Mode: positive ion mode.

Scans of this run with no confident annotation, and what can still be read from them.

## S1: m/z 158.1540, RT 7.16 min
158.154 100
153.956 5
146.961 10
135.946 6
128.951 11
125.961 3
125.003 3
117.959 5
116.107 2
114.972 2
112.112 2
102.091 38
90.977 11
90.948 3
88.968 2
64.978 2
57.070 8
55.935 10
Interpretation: Likely formula C9H19NO ([M+H]+, ion C9H20NO+).

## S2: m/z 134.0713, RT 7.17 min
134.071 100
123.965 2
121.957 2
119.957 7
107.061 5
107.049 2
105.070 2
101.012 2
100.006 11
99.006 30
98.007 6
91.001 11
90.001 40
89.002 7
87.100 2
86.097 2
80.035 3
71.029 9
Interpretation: Composition C7H8N3+; not identified further. This scan alone may not settle the call.

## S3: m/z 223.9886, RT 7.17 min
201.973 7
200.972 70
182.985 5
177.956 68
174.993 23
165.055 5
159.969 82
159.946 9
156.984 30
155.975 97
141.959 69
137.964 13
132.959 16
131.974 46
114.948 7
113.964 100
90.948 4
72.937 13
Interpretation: Reads as inorganic or metal-containing ion.

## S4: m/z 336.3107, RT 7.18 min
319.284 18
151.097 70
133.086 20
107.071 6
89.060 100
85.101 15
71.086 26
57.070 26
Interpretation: Tentatively Triethylene Glycol Monododecyl Ether, CCCCCCCCCCCCOCCOCCOCCO or a related isomer (C18H38O4, [M+NH4]+). Class: Organooxygen compounds.
Assigned peaks: m/z 57.070 C4H9+ | m/z 71.086 C5H11+ | m/z 85.101 C6H13+ | m/z 107.071 C4H11O3+ | m/z 151.097 C6H15O4+ | m/z 319.284 C18H39O4+ (NH3 lost)
Possible structures for C18H38O4 [M+NH4]+ (probability): Triethylene Glycol Monododecyl Ether, CCCCCCCCCCCCOCCOCCOCCO (0.69) | 2-[2-[2-(10-methylundecoxy)ethoxy]ethoxy]ethanol, CC(C)CCCCCCCCCOCCOCCOCCO (0.03) | none of these (0.28)

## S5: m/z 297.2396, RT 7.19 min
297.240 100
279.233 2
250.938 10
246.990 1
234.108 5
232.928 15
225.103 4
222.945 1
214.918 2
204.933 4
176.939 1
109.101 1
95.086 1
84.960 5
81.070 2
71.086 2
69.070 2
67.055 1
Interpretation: Composition C16H34NaO3+; not identified further. Another ion of the same compound would help confirm this.

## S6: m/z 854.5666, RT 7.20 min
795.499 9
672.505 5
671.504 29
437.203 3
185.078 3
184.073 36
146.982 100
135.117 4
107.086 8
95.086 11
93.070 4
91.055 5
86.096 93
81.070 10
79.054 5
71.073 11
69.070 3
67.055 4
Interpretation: Tentatively the lipid PC 40:7 (C48H82NO8P, [M+Na]+).
Assigned peaks: m/z 67.055 C5H7+ | m/z 79.054 C6H7+ | m/z 81.070 C6H9+ | m/z 86.096 C5H12N+ | m/z 91.055 C7H7+ | m/z 95.086 C7H11+ | m/z 107.086 C8H11+ | m/z 146.982 C2H5NaO4P+ | m/z 671.504 C45H67O4+

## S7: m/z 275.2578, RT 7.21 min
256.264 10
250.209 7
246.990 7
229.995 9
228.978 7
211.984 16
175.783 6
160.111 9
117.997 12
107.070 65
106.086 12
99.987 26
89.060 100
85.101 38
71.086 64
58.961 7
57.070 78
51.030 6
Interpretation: Tentatively 2-(2-dodecoxyethoxy)ethanol, CCCCCCCCCCCCOCCOCCO or a related isomer (C16H34O3, [M+H]+). Class: Organooxygen compounds.
Assigned peaks: m/z 57.070 C4H9+ | m/z 71.086 C5H11+ | m/z 85.101 C6H13+ | m/z 107.070 C4H11O3+
Possible structures for C16H34O3 [M+H]+ (probability): 2-(2-dodecoxyethoxy)ethanol, CCCCCCCCCCCCOCCOCCO (0.67) | 3-dodecoxy-2-methoxypropan-1-ol, CCCCCCCCCCCCOCC(CO)OC (0.03) | none of these (0.30)

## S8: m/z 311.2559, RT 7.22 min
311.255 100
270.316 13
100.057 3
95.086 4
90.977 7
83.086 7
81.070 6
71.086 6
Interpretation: Small ions: 95.086 C7H11+, 83.086 C6H11+, 81.070 C6H9+, 71.086 C5H11+.
